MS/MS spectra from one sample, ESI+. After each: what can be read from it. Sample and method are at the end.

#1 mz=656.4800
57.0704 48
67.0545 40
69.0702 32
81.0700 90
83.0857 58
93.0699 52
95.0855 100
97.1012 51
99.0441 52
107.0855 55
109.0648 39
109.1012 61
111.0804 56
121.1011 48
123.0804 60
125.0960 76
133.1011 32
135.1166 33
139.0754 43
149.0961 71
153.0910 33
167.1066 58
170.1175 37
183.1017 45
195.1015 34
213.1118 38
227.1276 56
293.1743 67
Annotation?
Low-mass fragments fit 109.1012 C8H13+, 107.0855 C8H11+, 97.1012 C7H13+, 95.0855 C7H11+, 93.0699 C7H9+, 83.0857 C6H11+, 81.0700 C6H9+, 69.0702 C5H9+, 67.0545 C5H7+, 57.0704 C4H9+. Candidate ion formulas, none certain: C40H67NO4P+ (score 0.12, explains 100%). Elutes at 349 s.

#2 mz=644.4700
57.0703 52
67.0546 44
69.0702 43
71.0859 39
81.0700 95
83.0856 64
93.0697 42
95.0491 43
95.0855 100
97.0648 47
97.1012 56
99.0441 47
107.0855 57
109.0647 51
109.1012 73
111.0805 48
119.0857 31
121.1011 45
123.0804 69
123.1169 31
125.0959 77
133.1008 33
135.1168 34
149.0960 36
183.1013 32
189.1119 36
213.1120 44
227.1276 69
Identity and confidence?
Best ion formula, uncertain: C35H66NO9+. This scan alone may not settle the call. Elutes at 350 s.
Annotated peaks: m/z 57.0703 C4H9+; m/z 67.0546 C5H7+; m/z 69.0702 C5H9+; m/z 71.0859 C5H11+; m/z 81.0700 C6H9+; m/z 83.0856 C6H11+; m/z 93.0697 C7H9+; m/z 95.0491 C6H7O+; m/z 95.0855 C7H11+; m/z 97.0648 C6H9O+; m/z 97.1012 C7H13+; m/z 99.0441 C5H7O2+; m/z 107.0855 C8H11+; m/z 109.0647 C7H9O+; m/z 109.1012 C8H13+; m/z 111.0805 C7H11O+; m/z 119.0857 C9H11+; m/z 123.1169 C9H15+; m/z 183.1013 C10H15O3+; m/z 189.1119 C9H17O4+; m/z 213.1120 C11H17O4+; m/z 227.1276 C12H19O4+

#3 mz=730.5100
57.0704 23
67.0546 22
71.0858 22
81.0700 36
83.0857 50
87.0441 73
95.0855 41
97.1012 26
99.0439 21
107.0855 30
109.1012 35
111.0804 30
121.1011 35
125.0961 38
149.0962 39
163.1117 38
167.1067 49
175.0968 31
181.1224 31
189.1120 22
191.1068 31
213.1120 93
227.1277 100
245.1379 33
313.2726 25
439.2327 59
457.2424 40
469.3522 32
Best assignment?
Best ion formula, uncertain: C39H72NO11+. Elutes at 350 s.
Annotated peaks: m/z 57.0704 C4H9+; m/z 67.0546 C5H7+; m/z 71.0858 C5H11+; m/z 81.0700 C6H9+; m/z 83.0857 C6H11+; m/z 87.0441 C4H7O2+; m/z 95.0855 C7H11+; m/z 97.1012 C7H13+; m/z 99.0439 C5H7O2+; m/z 107.0855 C8H11+; m/z 109.1012 C8H13+; m/z 111.0804 C7H11O+; m/z 163.1117 C11H15O+; m/z 167.1067 C10H15O2+; m/z 175.0968 C8H15O4+; m/z 181.1224 C11H17O2+; m/z 189.1120 C9H17O4+; m/z 191.1068 C12H15O2+; m/z 213.1120 C11H17O4+; m/z 227.1277 C12H19O4+; m/z 245.1379 C12H21O5+; m/z 313.2726 C19H37O3+; m/z 457.2424 C23H37O9+; m/z 469.3522 C27H49O6+

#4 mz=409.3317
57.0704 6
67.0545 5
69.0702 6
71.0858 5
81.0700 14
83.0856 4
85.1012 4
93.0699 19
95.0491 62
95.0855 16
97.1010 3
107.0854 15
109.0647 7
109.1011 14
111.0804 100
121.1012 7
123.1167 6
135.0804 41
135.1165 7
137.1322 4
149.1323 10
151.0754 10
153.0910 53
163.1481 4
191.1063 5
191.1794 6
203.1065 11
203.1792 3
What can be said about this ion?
Ion C25H45O4+, likely [M+H]+ of C25H44O4; structure open. Elutes at 351 s.
Annotated peaks: m/z 57.0704 C4H9+; m/z 67.0545 C5H7+; m/z 69.0702 C5H9+; m/z 71.0858 C5H11+; m/z 81.0700 C6H9+; m/z 83.0856 C6H11+; m/z 93.0699 C7H9+; m/z 95.0491 C6H7O+; m/z 95.0855 C7H11+; m/z 107.0854 C8H11+; m/z 109.0647 C7H9O+; m/z 109.1011 C8H13+; m/z 111.0804 C7H11O+; m/z 123.1167 C9H15+; m/z 137.1322 C10H17+; m/z 149.1323 C11H17+; m/z 151.0754 C9H11O2+; m/z 153.0910 C9H13O2+; m/z 163.1481 C12H19+; m/z 191.1063 C12H15O2+; m/z 191.1794 C14H23+; m/z 203.1065 C13H15O2+

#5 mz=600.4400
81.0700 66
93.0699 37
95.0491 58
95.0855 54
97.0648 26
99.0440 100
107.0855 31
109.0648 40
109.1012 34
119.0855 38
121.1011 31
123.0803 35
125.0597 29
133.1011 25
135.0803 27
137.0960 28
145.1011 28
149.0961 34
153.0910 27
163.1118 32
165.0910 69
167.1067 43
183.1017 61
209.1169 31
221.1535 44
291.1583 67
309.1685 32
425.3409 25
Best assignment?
Low-mass fragments fit 145.1011 C11H13+, 119.0855 C9H11+, 109.1012 C8H13+, 107.0855 C8H11+, 95.0855 C7H11+, 93.0699 C7H9+, 81.0700 C6H9+. Candidate ion formulas, none certain: C33H63NO6P+ (score 0.18, explains 100%). Elutes at 349 s.

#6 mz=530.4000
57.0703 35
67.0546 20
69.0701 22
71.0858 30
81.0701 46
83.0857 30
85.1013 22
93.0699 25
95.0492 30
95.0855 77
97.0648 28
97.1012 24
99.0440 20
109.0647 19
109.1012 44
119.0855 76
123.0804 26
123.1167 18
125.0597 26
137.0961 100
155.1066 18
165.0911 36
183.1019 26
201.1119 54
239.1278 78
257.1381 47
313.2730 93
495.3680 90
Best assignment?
Best ion formula, uncertain: C29H56NO7+. Elutes at 349 s.
Annotated peaks: m/z 57.0703 C4H9+; m/z 67.0546 C5H7+; m/z 69.0701 C5H9+; m/z 71.0858 C5H11+; m/z 81.0701 C6H9+; m/z 83.0857 C6H11+; m/z 85.1013 C6H13+; m/z 93.0699 C7H9+; m/z 95.0492 C6H7O+; m/z 95.0855 C7H11+; m/z 97.0648 C6H9O+; m/z 97.1012 C7H13+; m/z 99.0440 C5H7O2+; m/z 109.0647 C7H9O+; m/z 109.1012 C8H13+; m/z 119.0855 C9H11+; m/z 123.1167 C9H15+; m/z 125.0597 C7H9O2+; m/z 137.0961 C9H13O+; m/z 155.1066 C9H15O2+; m/z 165.0911 C10H13O2+; m/z 183.1019 C10H15O3+; m/z 201.1119 C10H17O4+; m/z 239.1278 C13H19O4+; m/z 257.1381 C13H21O5+; m/z 313.2730 C19H37O3+; m/z 495.3680 C29H51O6+ (H2O + NH3 lost)

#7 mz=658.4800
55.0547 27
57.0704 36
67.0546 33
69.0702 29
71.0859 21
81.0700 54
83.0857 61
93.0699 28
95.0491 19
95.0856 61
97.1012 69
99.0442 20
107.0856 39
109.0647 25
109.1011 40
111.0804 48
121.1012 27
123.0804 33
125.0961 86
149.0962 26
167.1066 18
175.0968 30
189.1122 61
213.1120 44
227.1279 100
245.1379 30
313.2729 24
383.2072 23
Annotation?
Candidate ion formulas, none certain: C36H69NO7P+ (score 0.53, explains 100%). The first would be C36H68NO7P as [M+H]+. If C36H69NO7P+: peaks explained: 313.2729 C19H37O3+, 227.1279 C12H19O4+, 213.1120 C11H17O4+, 189.1122 C9H17O4+, 175.0968 C8H15O4+, 167.1066 C10H15O2+, 111.0804 C7H11O+, 109.1011 C8H13+, 109.0647 C7H9O+, 107.0856 C8H11+, 99.0442 C5H7O2+, 97.1012 C7H13+, 95.0856 C7H11+, 95.0491 C6H7O+, 93.0699 C7H9+, 83.0857 C6H11+, 81.0700 C6H9+, 71.0859 C5H11+, 69.0702 C5H9+, 67.0546 C5H7+, 57.0704 C4H9+, 55.0547 C4H7+. Elutes at 352 s.

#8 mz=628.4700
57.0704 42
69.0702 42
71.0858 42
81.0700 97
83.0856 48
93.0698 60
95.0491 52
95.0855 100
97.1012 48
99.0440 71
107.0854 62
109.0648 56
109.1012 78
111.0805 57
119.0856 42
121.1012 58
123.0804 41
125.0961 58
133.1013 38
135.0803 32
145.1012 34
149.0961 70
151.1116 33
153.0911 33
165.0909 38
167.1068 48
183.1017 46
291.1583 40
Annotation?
Best ion formula, uncertain: C35H67NO6P+. Another ion of the same compound would help confirm this. Elutes at 350 s.
Annotated peaks: m/z 57.0704 C4H9+; m/z 69.0702 C5H9+; m/z 71.0858 C5H11+; m/z 81.0700 C6H9+; m/z 83.0856 C6H11+; m/z 93.0698 C7H9+; m/z 95.0491 C6H7O+; m/z 95.0855 C7H11+; m/z 97.1012 C7H13+; m/z 99.0440 C5H7O2+; m/z 107.0854 C8H11+; m/z 109.0648 C7H9O+; m/z 109.1012 C8H13+; m/z 111.0805 C7H11O+; m/z 119.0856 C9H11+; m/z 145.1012 C11H13+; m/z 151.1116 C10H15O+; m/z 153.0911 C9H13O2+; m/z 165.0909 C10H13O2+; m/z 167.1068 C10H15O2+; m/z 183.1017 C10H15O3+

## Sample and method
Sample origin: Homo sapiens
Instrument: Q Exactive
Extract: ethanol-water (9:1)
Method: C18 positive ESI, Q Exactive
Clinical group: healthy
Material: feces
Dataset: Amerindians UrbanizationGradient
Tags: feces, urine, skin, urban
